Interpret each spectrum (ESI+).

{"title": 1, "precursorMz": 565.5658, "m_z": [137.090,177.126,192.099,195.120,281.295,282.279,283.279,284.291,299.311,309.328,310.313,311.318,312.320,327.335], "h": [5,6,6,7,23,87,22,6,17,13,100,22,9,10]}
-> Tentative composition C36H73N2O2+. This spectrum alone may not be enough to confirm it. Retention 600 s.

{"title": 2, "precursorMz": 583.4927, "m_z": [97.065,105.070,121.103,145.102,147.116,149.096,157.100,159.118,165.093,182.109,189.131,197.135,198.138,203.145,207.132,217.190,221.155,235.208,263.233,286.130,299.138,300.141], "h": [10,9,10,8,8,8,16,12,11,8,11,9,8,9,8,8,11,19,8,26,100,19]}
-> By mass alone: 147.116 C11H15+, 105.070 C8H9+. Retention 562 s.

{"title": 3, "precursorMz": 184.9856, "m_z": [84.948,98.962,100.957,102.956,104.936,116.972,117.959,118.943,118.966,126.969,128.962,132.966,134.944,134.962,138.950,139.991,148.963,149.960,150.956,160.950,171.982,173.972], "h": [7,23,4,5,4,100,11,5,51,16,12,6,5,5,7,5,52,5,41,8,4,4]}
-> Likely inorganic or metal-containing ion. Retention 819 s.

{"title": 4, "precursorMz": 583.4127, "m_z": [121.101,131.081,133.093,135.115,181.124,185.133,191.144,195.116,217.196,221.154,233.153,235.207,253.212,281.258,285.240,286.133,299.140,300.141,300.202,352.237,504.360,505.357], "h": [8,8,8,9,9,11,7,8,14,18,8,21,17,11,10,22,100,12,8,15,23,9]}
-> Tentative composition C40H55O3+. Retention 562 s.

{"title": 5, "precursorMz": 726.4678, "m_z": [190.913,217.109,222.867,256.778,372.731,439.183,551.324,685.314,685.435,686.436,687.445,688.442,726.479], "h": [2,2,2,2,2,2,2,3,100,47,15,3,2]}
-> Tentative formulas, best first: C39H69NO9P+ (score 0.09, explains 73%). Retention 707 s.

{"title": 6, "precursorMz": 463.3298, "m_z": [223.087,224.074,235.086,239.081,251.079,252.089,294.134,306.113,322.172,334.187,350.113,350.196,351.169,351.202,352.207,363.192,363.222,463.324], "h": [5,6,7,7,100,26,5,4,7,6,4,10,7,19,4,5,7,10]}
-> Tentative composition C30H43N2O2+. A better scan would help confirm this. Retention 642 s.

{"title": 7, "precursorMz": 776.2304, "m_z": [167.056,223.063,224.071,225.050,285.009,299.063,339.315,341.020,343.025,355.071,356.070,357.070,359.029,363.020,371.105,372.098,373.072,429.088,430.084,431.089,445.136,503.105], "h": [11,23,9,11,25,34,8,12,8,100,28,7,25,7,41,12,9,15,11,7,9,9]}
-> Likely siloxane background ion. Retention 612 s.

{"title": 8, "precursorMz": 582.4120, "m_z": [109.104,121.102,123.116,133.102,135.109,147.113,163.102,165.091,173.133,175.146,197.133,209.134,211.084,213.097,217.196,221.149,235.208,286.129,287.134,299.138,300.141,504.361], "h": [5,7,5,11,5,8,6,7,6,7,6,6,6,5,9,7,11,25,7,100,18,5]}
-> By mass alone: 173.133 C13H17+, 121.102 C9H13+. Retention 564 s.

{"title": 9, "precursorMz": 537.5355, "m_z": [148.009,253.107,281.292,282.279,283.282,299.305,300.306,310.316,334.800,375.165], "h": [2,2,12,100,11,10,2,2,2,1], "label": ["","","","C18H36NO+","","C18H39N2O+","","","",""]}
-> [M+H]+ of C34H68N2O2; a weak lead is N-[2-(hexadecanoylamino)ethyl]hexadecanamide, CCCCCCCCCCCCCCCC(=O)NCCNC(=O)CCCCCCCCCCCCCCC or something close to it. Class: Fatty Acyls. A better scan would help confirm this. Retention 610 s.
Candidates for C34H68N2O2 [M+H]+, with the chance of each: 65% N-[2-(hexadecanoylamino)ethyl]hexadecanamide, CCCCCCCCCCCCCCCC(=O)NCCNC(=O)CCCCCCCCCCCCCCC; 35% other

{"title": 10, "precursorMz": 423.3250, "m_z": [81.070,91.054,93.073,95.085,105.034,107.088,109.102,121.100,123.116,135.084,137.094,137.136,145.104,147.112,149.131,165.092,166.094,177.093,191.109,203.103,205.126,243.131], "h": [23,5,6,26,6,11,31,15,8,6,8,9,11,10,6,100,18,6,6,7,24,8], "label": ["C6H9+","C7H7+","","C7H11+","C7H5O+","","","","","","","","","","C11H17+","C10H13O2+","","","","","",""]}
-> C29H43O2+; most likely C29H42O2 as [M+H]+. No structure assigned. A better scan would help confirm this. Retention 590 s.

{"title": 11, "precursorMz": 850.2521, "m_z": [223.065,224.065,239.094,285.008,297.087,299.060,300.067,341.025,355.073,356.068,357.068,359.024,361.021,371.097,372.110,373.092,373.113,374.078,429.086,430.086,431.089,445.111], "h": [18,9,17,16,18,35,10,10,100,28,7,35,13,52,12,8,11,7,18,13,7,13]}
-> Likely siloxane background ion. Retention 645 s.

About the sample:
Organism or sample type: Mus musculus
Instrument: maXis
Preparation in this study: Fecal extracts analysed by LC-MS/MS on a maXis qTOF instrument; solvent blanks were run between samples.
Method: maXis qTOF, LC-MS/MS
Time: week 1
Material: feces
Treatment: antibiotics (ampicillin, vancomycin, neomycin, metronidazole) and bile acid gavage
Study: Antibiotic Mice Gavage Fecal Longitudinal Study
